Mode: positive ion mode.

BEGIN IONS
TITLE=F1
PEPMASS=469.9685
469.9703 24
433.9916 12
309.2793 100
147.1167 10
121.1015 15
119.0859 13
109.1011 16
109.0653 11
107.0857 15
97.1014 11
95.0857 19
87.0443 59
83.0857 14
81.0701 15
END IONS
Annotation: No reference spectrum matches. Formula: undetermined. Mass differences fit HCl to 433.9916. Fragments with one fitting formula: 147.1167 C11H15+, 121.1015 C9H13+, 119.0859 C9H11+, 109.1011 C8H13+, 109.0653 C7H9O+, 107.0857 C8H11+, 97.1014 C7H13+, 95.0857 C7H11+, 87.0443 C4H7O2+, 83.0857 C6H11+, 81.0701 C6H9+. Retention 619 s.

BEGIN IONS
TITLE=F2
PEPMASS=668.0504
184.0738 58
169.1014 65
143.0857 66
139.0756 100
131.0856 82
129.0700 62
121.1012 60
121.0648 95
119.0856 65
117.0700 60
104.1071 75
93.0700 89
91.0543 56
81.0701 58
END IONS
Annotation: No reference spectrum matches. Ranked ion formulas (unconfirmed): C27H19NNaO18+, score 0.13. Fragments with one fitting formula: 169.1014 C13H13+, 143.0857 C11H11+, 139.0756 C8H11O2+, 131.0856 C10H11+, 129.0700 C10H9+, 121.1012 C9H13+, 121.0648 C8H9O+, 119.0856 C9H11+, 117.0700 C9H9+, 104.1071 C5H14NO+, 93.0700 C7H9+, 91.0543 C7H7+, 81.0701 C6H9+. Retention 618 s.

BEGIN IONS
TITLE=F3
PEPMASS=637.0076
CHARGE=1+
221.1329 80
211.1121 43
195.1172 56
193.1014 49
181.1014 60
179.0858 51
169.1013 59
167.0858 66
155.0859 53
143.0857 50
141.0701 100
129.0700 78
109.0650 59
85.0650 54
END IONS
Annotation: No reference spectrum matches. Formula: undetermined. Fragments with one fitting formula: 169.1013 C13H13+, 167.0858 C13H11+, 155.0859 C12H11+, 143.0857 C11H11+, 141.0701 C11H9+, 129.0700 C10H9+, 109.0650 C7H9O+, 85.0650 C5H9O+. Retention 626 s.

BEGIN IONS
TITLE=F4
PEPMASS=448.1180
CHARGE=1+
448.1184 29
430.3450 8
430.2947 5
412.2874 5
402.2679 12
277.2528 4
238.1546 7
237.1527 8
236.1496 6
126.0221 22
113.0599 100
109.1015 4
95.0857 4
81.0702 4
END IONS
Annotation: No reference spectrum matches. Ranked ion formulas (unconfirmed): C20H22N3O7S+, score 0.25. Fragments with one fitting formula: 113.0599 C6H9O2+. Retention 588 s.

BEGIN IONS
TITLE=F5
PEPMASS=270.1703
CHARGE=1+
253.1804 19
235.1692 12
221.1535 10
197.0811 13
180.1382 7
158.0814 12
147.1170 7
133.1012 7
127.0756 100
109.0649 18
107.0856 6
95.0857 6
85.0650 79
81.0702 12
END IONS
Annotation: Ion formula probably C14H24NO4+. Another ion of the same compound would help confirm this. Retention 566 s.
Annotated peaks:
197.0811 = C10H13O4+ (loss of C4H11N)
180.1382 = C11H18NO+ (loss of C3H6O3)
158.0814 = C7H12NO3+
147.1170 = C11H15+
133.1012 = C10H13+
127.0756 = C7H11O2+
109.0649 = C7H9O+
107.0856 = C8H11+
95.0857 = C7H11+
85.0650 = C5H9O+
81.0702 = C6H9+

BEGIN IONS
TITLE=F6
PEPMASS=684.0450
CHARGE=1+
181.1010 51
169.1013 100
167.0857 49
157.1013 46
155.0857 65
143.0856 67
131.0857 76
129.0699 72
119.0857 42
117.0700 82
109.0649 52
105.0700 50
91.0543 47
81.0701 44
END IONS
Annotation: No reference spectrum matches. Ranked ion formulas (unconfirmed): C27H19NNaO19+, score 0.17. Fragments with one fitting formula: 169.1013 C13H13+, 157.1013 C12H13+, 155.0857 C12H11+, 143.0856 C11H11+, 131.0857 C10H11+, 129.0699 C10H9+, 119.0857 C9H11+, 117.0700 C9H9+, 109.0649 C7H9O+, 105.0700 C8H9+, 91.0543 C7H7+, 81.0701 C6H9+. Retention 562 s.

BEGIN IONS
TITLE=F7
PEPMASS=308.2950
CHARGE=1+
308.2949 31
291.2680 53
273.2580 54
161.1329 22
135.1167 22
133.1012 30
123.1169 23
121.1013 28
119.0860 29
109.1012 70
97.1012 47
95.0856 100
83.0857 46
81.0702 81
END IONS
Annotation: Ion C20H38NO+, likely [M+H]+ of C20H37NO; structure open. Retention 667 s.
Annotated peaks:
308.2949 = precursor
291.2680 = C20H35O+ (loss of NH3)
273.2580 = C20H33+ (loss of H2O + NH3)
161.1329 = C12H17+
135.1167 = C10H15+
133.1012 = C10H13+
123.1169 = C9H15+
121.1013 = C9H13+
119.0860 = C9H11+
109.1012 = C8H13+
97.1012 = C7H13+
95.0856 = C7H11+
83.0857 = C6H11+
81.0702 = C6H9+

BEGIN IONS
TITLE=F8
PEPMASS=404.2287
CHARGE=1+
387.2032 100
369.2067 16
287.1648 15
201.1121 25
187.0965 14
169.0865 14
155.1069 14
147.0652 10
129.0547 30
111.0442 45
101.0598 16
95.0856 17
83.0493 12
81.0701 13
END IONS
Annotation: Ion C19H34NO8+, likely [M+NH4]+ of C19H30O8; structure open. Retention 557 s.
Annotated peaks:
287.1648 = C18H23O3+
201.1121 = C10H17O4+
187.0965 = C9H15O4+
169.0865 = C9H13O3+
155.1069 = C9H15O2+
147.0652 = C6H11O4+
129.0547 = C6H9O3+
111.0442 = C6H7O2+
101.0598 = C5H9O2+
95.0856 = C7H11+
83.0493 = C5H7O+
81.0701 = C6H9+

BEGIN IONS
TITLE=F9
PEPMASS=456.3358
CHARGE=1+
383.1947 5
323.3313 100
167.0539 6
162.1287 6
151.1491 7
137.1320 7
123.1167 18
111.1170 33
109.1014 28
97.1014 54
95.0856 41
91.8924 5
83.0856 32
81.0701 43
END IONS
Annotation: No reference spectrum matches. Formula: undetermined. Fragments with one fitting formula: 123.1167 C9H15+, 111.1170 C8H15+, 109.1014 C8H13+, 97.1014 C7H13+, 95.0856 C7H11+, 83.0856 C6H11+, 81.0701 C6H9+. Retention 782 s.

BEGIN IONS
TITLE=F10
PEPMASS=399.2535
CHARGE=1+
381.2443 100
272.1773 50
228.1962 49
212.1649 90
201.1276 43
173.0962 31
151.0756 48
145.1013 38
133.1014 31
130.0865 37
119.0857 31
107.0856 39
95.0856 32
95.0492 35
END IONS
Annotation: Ion formula probably C25H35O4+. Retention 583 s.
Annotated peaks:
272.1773 = C18H24O2+•
201.1276 = C14H17O+
173.0962 = C12H13O+
151.0756 = C9H11O2+
145.1013 = C11H13+
133.1014 = C10H13+
119.0857 = C9H11+
107.0856 = C8H11+
95.0856 = C7H11+
95.0492 = C6H7O+

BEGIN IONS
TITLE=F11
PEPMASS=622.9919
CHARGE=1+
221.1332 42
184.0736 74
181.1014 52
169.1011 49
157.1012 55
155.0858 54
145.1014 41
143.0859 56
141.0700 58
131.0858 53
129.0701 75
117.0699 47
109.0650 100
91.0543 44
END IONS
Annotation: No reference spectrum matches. Formula: undetermined. Fragments with one fitting formula: 169.1011 C13H13+, 157.1012 C12H13+, 155.0858 C12H11+, 145.1014 C11H13+, 143.0859 C11H11+, 141.0700 C11H9+, 131.0858 C10H11+, 129.0701 C10H9+, 117.0699 C9H9+, 109.0650 C7H9O+, 91.0543 C7H7+. Retention 598 s.

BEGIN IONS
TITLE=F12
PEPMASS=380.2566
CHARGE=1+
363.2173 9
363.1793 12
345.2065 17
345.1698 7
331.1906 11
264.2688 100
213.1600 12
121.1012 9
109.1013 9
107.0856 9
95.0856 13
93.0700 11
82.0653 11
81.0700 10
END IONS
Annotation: The ion is C18H39NO5P+. Much of the strong signal is not assigned to this ion. Retention 569 s.

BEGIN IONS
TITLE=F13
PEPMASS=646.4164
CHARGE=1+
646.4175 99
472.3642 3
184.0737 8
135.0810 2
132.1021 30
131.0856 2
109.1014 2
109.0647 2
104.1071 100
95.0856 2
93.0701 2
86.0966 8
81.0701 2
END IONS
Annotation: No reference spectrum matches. Ranked ion formulas (unconfirmed): C33H60NO11+, score 0.80. Fragments with one fitting formula: 132.1021 C6H14NO2+, 104.1071 C5H14NO+, 86.0966 C5H12N+. Retention 599 s.

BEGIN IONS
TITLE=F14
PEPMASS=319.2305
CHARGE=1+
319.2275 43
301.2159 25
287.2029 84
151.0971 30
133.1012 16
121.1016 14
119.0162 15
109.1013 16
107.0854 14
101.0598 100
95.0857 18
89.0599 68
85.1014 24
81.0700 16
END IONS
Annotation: Ion C17H35O3S+, likely [M+H]+ of C17H34O3S; structure open. Class: Fatty Acyls. This scan alone may not settle the call. Retention 640 s.
Annotated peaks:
319.2275 = precursor
133.1012 = C10H13+
121.1016 = C9H13+
119.0162 = C4H7O2S+
109.1013 = C8H13+
107.0854 = C8H11+
101.0598 = C5H9O2+
95.0857 = C7H11+
85.1014 = C6H13+
81.0700 = C6H9+
Candidates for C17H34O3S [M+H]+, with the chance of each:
methyl 3-dodecylsulfinylbutanoate, CCCCCCCCCCCCS(=O)C(C)CC(=O)OC: 0.17
methyl 3-dodecylsulfinyl-2-methylpropanoate, CCCCCCCCCCCCS(=O)CC(C)C(=O)OC: 0.12
none of these: 0.71

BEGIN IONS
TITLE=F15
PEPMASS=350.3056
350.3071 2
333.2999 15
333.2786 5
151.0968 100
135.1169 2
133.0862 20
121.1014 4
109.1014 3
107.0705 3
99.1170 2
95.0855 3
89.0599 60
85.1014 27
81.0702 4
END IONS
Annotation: Ion formula probably C22H40NO2+. Much of the strong signal is not assigned to this ion. Retention 650 s.

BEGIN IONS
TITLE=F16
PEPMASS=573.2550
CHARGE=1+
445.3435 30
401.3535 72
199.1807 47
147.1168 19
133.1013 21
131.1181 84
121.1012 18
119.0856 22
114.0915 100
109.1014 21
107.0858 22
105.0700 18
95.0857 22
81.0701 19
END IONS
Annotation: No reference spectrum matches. Formula: undetermined. Fragments with one fitting formula: 147.1168 C11H15+, 133.1013 C10H13+, 131.1181 C6H15N2O+, 121.1012 C9H13+, 119.0856 C9H11+, 114.0915 C6H12NO+, 109.1014 C8H13+, 107.0858 C8H11+, 105.0700 C8H9+, 95.0857 C7H11+, 81.0701 C6H9+. Retention 559 s.

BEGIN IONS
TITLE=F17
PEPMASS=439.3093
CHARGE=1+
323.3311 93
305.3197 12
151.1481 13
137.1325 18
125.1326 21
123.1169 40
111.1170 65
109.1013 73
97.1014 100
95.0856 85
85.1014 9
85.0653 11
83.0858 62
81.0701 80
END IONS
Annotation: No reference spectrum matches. Ranked ion formulas (unconfirmed): C22H47O6S+, score 0.17. Fragments with one fitting formula: 151.1481 C11H19+, 137.1325 C10H17+, 125.1326 C9H17+, 123.1169 C9H15+, 111.1170 C8H15+, 109.1013 C8H13+, 97.1014 C7H13+, 95.0856 C7H11+, 85.1014 C6H13+, 85.0653 C5H9O+, 83.0858 C6H11+, 81.0701 C6H9+. Retention 781 s.

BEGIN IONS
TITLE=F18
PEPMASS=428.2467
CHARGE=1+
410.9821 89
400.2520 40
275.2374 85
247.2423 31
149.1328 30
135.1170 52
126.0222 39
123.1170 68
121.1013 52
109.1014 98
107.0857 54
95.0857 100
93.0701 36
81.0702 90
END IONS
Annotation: Ion formula probably C22H38NO5S+. Retention 582 s.
Annotated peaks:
400.2520 = C21H38NO4S+ (loss of CO)
275.2374 = C19H31O+
247.2423 = C18H31+
149.1328 = C11H17+
135.1170 = C10H15+
126.0222 = C2H8NO3S+
123.1170 = C9H15+
121.1013 = C9H13+
109.1014 = C8H13+
107.0857 = C8H11+
95.0857 = C7H11+
93.0701 = C7H9+
81.0702 = C6H9+

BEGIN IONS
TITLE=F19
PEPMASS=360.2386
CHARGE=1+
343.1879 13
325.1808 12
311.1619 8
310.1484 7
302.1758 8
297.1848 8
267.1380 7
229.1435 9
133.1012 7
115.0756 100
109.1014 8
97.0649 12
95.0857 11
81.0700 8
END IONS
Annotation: Ion formula probably C18H34NO6+. Another ion of the same compound would help confirm this. Retention 590 s.
Annotated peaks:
229.1435 = C12H21O4+
133.1012 = C10H13+
115.0756 = C6H11O2+
109.1014 = C8H13+
97.0649 = C6H9O+
95.0857 = C7H11+
81.0700 = C6H9+

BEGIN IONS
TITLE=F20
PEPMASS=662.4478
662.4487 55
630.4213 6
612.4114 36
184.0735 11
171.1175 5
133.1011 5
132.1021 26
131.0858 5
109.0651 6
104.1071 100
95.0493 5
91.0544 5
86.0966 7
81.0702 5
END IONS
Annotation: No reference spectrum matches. Ranked ion formulas (unconfirmed): C34H64NO11+, score 0.77. Under C34H64NO11+: fragment formulas: 630.4213 C33H60NO10+, 612.4114 C33H58NO9+, 171.1175 C13H15+, 133.1011 C10H13+, 131.0858 C10H11+, 109.0651 C7H9O+, 95.0493 C6H7O+, 91.0544 C7H7+, 81.0702 C6H9+. Retention 606 s.

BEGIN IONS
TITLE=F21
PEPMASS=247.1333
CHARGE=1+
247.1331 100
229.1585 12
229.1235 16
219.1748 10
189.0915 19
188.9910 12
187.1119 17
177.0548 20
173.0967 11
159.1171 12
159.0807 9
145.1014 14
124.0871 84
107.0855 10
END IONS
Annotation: The ion is C15H19O3+. Retention 555 s.
Annotated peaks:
247.1331 = precursor
229.1235 = C15H17O2+ (loss of H2O)
189.0915 = C12H13O2+ (loss of C3H6O)
187.1119 = C13H15O+ (loss of C2H4O2)
177.0548 = C10H9O3+ (loss of C5H10)
173.0967 = C12H13O+ (loss of C3H6O2)
159.1171 = C12H15+ (loss of C3H4O3)
159.0807 = C11H11O+ (loss of C4H8O2)
145.1014 = C11H13+
107.0855 = C8H11+

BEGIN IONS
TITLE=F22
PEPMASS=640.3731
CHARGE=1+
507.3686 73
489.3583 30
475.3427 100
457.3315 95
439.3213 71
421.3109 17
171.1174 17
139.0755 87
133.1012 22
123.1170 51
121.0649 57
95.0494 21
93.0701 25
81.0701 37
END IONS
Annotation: Ion formula probably C30H58NO11S+. Another ion of the same compound would help confirm this. Retention 558 s.
Annotated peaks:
475.3427 = C29H47O5+
457.3315 = C29H45O4+
439.3213 = C29H43O3+
171.1174 = C13H15+
139.0755 = C8H11O2+
133.1012 = C10H13+
123.1170 = C9H15+
121.0649 = C8H9O+
95.0494 = C6H7O+
93.0701 = C7H9+
81.0701 = C6H9+

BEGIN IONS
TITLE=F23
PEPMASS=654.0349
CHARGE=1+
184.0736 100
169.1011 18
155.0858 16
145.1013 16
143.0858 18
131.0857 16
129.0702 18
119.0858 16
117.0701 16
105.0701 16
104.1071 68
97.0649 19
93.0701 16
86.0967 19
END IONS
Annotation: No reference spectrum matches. Formula: undetermined. Fragments with one fitting formula: 169.1011 C13H13+, 155.0858 C12H11+, 145.1013 C11H13+, 143.0858 C11H11+, 131.0857 C10H11+, 129.0702 C10H9+, 119.0858 C9H11+, 117.0701 C9H9+, 105.0701 C8H9+, 104.1071 C5H14NO+, 97.0649 C6H9O+, 93.0701 C7H9+, 86.0967 C5H12N+. Retention 587 s.

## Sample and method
Source given for the study: Ocean Environmental Samples
MS platform: Q Exactive
Run details: method: Q Exactive LC-MS
Project: 220420 PlumesBlooms EnvMetabOrbi
Keywords: Ocean
MassIVE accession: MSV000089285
